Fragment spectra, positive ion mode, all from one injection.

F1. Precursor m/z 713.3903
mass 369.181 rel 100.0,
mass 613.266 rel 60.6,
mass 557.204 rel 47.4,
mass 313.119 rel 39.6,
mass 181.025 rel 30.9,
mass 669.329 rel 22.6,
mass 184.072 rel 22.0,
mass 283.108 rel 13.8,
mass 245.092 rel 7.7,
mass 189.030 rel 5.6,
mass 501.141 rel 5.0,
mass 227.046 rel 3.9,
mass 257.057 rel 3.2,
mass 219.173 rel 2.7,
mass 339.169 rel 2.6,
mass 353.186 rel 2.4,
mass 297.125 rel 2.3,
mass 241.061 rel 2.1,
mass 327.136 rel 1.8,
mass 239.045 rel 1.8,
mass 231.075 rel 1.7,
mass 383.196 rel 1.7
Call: Candidate ion formulas, none certain: C37H63O9P2+, score 0.50. Top candidate: [M+H]+ of C37H62O9P2. Under C37H63O9P2+: peaks explained: 669.329 C34H55O9P2+, 613.266 C30H47O9P2+, 557.204 C26H39O9P2+, 501.141 C22H31O9P2+, 369.181 C19H30O5P+, 313.119 C15H22O5P+, 283.108 C14H20O4P+, 245.092 C11H18O4P+, 189.030 C7H10O4P+, 181.025 C5H10O5P+. Observed at 24.5 min.

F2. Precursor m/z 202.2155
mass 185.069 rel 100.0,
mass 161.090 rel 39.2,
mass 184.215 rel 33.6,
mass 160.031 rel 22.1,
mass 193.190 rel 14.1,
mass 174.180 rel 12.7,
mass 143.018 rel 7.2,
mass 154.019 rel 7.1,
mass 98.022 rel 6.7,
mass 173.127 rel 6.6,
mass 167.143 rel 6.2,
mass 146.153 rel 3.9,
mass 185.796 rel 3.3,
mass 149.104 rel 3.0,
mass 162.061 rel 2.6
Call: Best ion formula, uncertain: C12H28NO+. Much of the strong signal is not assigned to this ion. Observed at 24.5 min.

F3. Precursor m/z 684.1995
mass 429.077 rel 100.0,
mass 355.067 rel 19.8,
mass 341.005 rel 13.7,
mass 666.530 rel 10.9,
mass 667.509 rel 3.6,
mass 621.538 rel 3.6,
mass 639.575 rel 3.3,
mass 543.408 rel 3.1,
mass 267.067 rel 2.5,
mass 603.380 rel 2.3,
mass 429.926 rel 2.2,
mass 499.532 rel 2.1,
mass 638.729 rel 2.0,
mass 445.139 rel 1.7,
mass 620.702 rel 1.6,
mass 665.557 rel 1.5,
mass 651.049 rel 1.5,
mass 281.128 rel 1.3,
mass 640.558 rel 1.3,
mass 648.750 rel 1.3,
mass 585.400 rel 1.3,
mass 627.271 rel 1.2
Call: Likely siloxane background ion. This scan alone may not settle the call. Observed at 25.1 min.

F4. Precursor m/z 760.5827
mass 184.024 rel 100.0 label C7H6NO5+,
mass 575.560 rel 40.5,
mass 742.529 rel 15.7,
mass 505.199 rel 12.7,
mass 281.033 rel 12.2,
mass 283.115 rel 8.7,
mass 743.578 rel 8.0,
mass 504.163 rel 6.7,
mass 431.220 rel 6.6,
mass 282.088 rel 6.3 label C13H17NO4P+,
mass 184.823 rel 5.8,
mass 662.640 rel 5.7,
mass 619.656 rel 4.8,
mass 429.181 rel 4.5,
mass 503.329 rel 3.9,
mass 715.532 rel 3.7,
mass 430.195 rel 3.5,
mass 357.061 rel 3.4,
mass 520.421 rel 3.0,
mass 760.594 rel 2.9,
mass 716.537 rel 2.8,
mass 744.518 rel 2.8
Call: A weak lead: PC 34:1, C42H82NO8P, [M+H]+. This scan alone may not settle the call. Observed at 25.1 min.

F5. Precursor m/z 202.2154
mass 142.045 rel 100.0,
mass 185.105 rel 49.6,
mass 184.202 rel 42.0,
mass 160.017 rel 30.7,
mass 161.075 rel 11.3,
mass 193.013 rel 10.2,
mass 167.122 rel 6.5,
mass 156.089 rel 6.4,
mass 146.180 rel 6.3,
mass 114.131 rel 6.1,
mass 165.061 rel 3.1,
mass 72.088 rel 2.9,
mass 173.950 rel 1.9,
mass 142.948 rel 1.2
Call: Best ion formula, uncertain: C12H28NO+. Much of the strong signal is not assigned to this ion. Observed at 25.9 min.

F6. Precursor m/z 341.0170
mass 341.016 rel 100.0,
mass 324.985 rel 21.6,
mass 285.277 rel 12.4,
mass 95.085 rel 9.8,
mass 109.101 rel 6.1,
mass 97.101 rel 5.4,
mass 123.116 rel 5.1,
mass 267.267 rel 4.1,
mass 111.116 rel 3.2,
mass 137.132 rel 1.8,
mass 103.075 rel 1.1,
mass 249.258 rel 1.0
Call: Fragments with one fitting formula: 137.132 C10H17+, 123.116 C9H15+, 111.116 C8H15+, 109.101 C8H13+, 97.101 C7H13+, 95.085 C7H11+. Observed at 26.6 min.

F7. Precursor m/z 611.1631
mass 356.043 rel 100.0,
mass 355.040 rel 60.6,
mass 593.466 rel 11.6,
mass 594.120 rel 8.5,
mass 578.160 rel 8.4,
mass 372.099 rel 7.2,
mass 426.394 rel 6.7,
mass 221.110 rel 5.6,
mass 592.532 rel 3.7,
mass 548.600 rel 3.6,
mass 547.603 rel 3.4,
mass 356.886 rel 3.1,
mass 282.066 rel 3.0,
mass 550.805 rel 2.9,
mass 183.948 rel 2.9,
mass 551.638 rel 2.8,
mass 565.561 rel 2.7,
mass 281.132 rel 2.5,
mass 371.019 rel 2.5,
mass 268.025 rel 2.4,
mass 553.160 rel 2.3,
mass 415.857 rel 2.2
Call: Likely siloxane background ion. This scan alone may not settle the call. Observed at 26.8 min.

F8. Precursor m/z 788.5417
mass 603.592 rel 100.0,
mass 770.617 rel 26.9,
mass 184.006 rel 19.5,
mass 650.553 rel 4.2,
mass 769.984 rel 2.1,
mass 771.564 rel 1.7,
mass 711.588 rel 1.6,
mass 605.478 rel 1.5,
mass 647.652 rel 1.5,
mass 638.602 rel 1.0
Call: Best ion formula, uncertain: C42H79NO10P+. Observed at 27.1 min.

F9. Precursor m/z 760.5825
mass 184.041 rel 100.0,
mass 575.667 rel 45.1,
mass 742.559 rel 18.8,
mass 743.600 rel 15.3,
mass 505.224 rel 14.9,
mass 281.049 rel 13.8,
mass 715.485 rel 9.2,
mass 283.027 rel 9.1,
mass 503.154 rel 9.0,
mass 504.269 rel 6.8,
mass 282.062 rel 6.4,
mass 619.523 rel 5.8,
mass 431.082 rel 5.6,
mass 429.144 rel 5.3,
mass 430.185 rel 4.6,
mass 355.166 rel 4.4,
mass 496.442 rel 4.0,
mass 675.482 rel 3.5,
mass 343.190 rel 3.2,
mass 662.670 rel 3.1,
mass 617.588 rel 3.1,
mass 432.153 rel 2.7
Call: Best ion formula, uncertain: C42H83NO8P+. This scan alone may not settle the call. Observed at 28.8 min.

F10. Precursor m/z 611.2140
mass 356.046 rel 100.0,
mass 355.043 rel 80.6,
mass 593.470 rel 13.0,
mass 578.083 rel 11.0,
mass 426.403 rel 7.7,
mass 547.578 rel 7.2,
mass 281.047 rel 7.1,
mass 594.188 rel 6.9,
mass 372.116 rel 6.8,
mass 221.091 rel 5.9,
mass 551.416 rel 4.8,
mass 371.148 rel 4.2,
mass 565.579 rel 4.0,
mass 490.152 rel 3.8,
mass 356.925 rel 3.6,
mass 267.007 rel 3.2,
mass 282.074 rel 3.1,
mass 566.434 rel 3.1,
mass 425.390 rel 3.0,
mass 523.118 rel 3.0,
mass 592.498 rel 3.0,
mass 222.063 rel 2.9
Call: Likely siloxane background ion. This scan alone may not settle the call. Observed at 29.4 min.

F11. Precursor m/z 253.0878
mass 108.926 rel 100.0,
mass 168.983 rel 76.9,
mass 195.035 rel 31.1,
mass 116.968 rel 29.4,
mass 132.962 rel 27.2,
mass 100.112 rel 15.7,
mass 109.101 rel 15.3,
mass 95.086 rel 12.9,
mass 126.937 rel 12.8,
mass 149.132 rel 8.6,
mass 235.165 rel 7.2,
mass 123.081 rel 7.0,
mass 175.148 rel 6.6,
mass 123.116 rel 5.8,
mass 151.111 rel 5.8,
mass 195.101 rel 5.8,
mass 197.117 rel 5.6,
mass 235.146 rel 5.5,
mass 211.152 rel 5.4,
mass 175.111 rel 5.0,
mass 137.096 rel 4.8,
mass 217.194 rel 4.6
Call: Fragments with one fitting formula: 151.111 C10H15O+, 149.132 C11H17+, 123.116 C9H15+, 109.101 C8H13+, 95.086 C7H11+. Observed at 31.1 min.

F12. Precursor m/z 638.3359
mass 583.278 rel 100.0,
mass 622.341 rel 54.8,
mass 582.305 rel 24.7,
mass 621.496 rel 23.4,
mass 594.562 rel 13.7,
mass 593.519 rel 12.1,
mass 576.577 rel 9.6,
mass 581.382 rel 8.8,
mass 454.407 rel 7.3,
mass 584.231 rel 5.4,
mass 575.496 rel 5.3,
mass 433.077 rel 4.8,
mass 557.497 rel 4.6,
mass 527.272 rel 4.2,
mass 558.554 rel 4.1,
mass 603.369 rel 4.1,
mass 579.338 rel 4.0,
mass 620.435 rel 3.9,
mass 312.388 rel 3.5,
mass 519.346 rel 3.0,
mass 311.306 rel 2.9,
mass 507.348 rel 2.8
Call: Best ion formula, uncertain: C33H54NO7P2+. Another ion of the same compound would help confirm this. Observed at 31.5 min.

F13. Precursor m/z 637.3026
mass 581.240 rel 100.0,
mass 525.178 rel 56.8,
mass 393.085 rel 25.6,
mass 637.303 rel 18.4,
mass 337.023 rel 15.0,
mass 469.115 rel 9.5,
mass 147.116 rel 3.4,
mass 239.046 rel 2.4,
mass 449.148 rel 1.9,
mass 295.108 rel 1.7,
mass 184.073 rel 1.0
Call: Losses from the precursor: C4H8 to 581.240. Candidate ion formulas, none certain: C29H49O15+, score 0.86. Top candidate: [M+H]+ of C29H48O15. Under C29H49O15+: fragments: 581.240 C25H41O15+, 525.178 C21H33O15+, 469.115 C17H25O15+, 393.085 C11H21O15+, 337.023 C7H13O15+. Observed at 31.8 min.

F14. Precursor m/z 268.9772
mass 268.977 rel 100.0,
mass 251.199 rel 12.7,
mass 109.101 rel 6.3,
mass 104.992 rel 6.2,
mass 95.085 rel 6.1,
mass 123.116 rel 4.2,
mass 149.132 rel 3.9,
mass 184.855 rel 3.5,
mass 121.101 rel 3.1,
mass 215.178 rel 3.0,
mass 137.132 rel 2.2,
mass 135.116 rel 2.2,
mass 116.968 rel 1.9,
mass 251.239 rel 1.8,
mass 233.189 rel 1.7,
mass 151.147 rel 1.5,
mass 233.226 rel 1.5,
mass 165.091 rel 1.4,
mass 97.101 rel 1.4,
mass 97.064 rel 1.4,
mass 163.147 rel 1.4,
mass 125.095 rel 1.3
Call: Unknown. Observed at 32.5 min.

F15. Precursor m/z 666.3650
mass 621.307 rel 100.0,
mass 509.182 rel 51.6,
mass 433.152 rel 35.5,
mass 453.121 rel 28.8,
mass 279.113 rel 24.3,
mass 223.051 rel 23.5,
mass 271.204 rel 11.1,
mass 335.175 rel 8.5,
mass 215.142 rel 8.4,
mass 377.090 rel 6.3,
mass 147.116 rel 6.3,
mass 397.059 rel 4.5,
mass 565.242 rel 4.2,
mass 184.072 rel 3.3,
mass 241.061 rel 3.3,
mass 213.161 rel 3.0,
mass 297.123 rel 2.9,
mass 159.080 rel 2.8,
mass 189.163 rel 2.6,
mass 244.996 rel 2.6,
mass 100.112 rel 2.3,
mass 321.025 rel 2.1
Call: Losses from the precursor: C2H7N to 621.307. Fragments with one fitting formula: 147.116 C11H15+. Observed at 32.7 min.

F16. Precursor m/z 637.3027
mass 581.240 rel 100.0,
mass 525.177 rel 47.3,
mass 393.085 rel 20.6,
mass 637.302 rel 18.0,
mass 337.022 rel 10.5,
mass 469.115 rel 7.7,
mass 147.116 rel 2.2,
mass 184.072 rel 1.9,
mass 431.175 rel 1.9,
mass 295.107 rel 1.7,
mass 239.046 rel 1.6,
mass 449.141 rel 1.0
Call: Losses from the precursor: C4H8 to 581.240. Candidate ion formulas, none certain: C28H46N4NaO11+, score 0.09. Observed at 32.8 min.

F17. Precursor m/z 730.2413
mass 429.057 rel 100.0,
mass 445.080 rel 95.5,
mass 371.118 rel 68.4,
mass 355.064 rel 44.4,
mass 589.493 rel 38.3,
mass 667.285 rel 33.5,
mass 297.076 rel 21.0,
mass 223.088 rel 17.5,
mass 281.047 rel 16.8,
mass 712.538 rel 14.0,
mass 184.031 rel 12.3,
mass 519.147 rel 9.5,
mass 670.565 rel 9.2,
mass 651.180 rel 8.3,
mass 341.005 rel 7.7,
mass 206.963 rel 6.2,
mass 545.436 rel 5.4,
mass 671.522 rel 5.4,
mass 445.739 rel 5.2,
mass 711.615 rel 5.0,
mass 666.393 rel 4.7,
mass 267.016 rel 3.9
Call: Candidate ion formulas, none certain: C25H50NO19P2+, score 0.09. Observed at 32.9 min.

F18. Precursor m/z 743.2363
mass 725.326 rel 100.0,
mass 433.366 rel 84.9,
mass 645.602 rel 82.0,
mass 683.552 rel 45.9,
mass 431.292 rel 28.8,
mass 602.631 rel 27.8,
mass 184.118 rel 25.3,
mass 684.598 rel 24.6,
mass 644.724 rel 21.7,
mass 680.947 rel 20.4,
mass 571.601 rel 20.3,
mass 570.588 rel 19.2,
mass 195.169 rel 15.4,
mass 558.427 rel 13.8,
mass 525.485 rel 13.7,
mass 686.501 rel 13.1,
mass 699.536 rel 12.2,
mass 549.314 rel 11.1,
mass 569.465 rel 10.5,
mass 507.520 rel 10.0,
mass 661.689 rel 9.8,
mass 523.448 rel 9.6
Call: Best ion formula, uncertain: C33H43O19+. Much of the strong signal is not assigned to this ion. Observed at 33.0 min.

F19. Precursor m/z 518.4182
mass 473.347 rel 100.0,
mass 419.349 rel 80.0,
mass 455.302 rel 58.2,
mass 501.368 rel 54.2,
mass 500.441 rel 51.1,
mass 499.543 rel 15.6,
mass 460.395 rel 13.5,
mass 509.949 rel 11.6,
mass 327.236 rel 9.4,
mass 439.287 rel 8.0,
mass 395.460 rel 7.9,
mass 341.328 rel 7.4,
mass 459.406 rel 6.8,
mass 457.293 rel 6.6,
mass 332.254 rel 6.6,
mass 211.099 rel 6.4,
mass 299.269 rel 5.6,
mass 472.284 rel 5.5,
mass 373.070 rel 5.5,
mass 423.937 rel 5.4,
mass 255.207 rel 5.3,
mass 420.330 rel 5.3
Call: Best ion formula, uncertain: C32H56NO4+. Observed at 33.1 min.

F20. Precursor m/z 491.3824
mass 473.373 rel 100.0 label C29H49N2O3+ (H2O lost),
mass 474.331 rel 26.5,
mass 433.324 rel 25.0,
mass 431.400 rel 16.2,
mass 446.420 rel 14.0,
mass 403.047 rel 12.0,
mass 455.428 rel 11.7,
mass 428.061 rel 10.6,
mass 435.180 rel 10.4,
mass 394.836 rel 8.9,
mass 417.255 rel 8.7,
mass 445.681 rel 8.0,
mass 459.463 rel 6.8,
mass 429.236 rel 6.5,
mass 482.978 rel 5.8,
mass 410.299 rel 5.7,
mass 430.300 rel 5.7,
mass 444.380 rel 5.6,
mass 123.020 rel 5.6,
mass 436.316 rel 5.5,
mass 303.208 rel 5.1,
mass 413.792 rel 4.9
Call: Best ion formula, uncertain: C29H51N2O4+. Observed at 34.2 min.

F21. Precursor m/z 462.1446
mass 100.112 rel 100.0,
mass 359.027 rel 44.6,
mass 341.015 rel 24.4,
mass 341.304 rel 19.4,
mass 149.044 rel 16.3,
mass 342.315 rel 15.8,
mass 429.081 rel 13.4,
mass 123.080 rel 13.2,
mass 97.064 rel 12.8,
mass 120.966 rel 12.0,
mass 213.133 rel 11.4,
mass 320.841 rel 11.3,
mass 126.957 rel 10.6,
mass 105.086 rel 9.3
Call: Likely siloxane background ion. Observed at 34.3 min.

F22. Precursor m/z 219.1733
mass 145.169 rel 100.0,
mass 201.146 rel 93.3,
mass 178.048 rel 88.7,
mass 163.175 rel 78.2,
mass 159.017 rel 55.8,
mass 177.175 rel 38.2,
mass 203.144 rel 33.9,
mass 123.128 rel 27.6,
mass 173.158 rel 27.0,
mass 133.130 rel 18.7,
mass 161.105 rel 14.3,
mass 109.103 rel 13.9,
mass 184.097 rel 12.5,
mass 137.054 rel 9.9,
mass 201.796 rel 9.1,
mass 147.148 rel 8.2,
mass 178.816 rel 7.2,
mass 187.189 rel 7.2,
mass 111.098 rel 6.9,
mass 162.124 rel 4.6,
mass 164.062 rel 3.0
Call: Unassigned. Observed at 35.1 min.

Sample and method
Source: Mus musculus
Mass spectrometer: LTQ Orbitrap Velos Pro
Method: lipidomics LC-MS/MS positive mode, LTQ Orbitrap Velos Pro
Material: lung
Time: 2 days
Project: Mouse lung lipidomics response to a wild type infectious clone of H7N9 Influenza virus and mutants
